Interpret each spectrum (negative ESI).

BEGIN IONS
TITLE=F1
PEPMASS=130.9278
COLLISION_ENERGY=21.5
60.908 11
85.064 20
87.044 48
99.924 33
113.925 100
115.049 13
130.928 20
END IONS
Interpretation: Likely inorganic or metal-containing ion. Confidence 0.80. The spectrum may be mixed. It comes off at 1484 s.

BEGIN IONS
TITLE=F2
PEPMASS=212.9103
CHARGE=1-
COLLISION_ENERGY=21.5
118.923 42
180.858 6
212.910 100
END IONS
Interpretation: Likely inorganic or metal-containing ion. Confidence 0.80. It comes off at 1486 s.

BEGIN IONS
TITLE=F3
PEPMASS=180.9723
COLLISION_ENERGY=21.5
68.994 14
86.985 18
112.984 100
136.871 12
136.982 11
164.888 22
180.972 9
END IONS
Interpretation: Likely inorganic or metal-containing ion. Confidence 0.80. It comes off at 1485 s.

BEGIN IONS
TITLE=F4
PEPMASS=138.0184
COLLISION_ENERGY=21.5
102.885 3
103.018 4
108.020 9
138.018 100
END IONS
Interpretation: Likely inorganic or metal-containing ion. A better scan would help confirm this. Confidence 0.78. It comes off at 1485 s.

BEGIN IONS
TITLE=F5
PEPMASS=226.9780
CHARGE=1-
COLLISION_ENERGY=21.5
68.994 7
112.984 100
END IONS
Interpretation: Likely inorganic or metal-containing ion. A better scan would help confirm this. Confidence 0.78. It comes off at 1485 s.

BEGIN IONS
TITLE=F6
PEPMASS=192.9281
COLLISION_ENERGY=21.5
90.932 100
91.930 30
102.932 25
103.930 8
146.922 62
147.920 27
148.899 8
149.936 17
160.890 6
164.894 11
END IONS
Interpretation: Likely inorganic or metal-containing ion. Confidence 0.80. It comes off at 1484 s.

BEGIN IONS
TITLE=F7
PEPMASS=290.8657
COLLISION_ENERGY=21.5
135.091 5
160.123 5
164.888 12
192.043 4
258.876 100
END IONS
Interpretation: Likely inorganic or metal-containing ion. Confidence 0.65. It comes off at 1484 s.

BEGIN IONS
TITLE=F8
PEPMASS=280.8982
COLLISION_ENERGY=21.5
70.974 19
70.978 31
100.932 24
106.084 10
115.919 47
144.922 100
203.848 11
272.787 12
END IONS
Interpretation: Likely inorganic or metal-containing ion. Confidence 0.80. It comes off at 1485 s.

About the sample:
Source: Solanum lycopersicum
Instrument: Thermo Q Exactive Plus Orbitrap
This injection: extract: isopropanol/chloroform/methanol lipid extraction; material: roots; strain: Moneymaker; treatment: hypoxia (48 h waterlogging); method: C30 reversed phase, negative mode; chromatography: Reversed phase; Thermo Accucore C30 (150 x 2.1mm,2.6um)
Data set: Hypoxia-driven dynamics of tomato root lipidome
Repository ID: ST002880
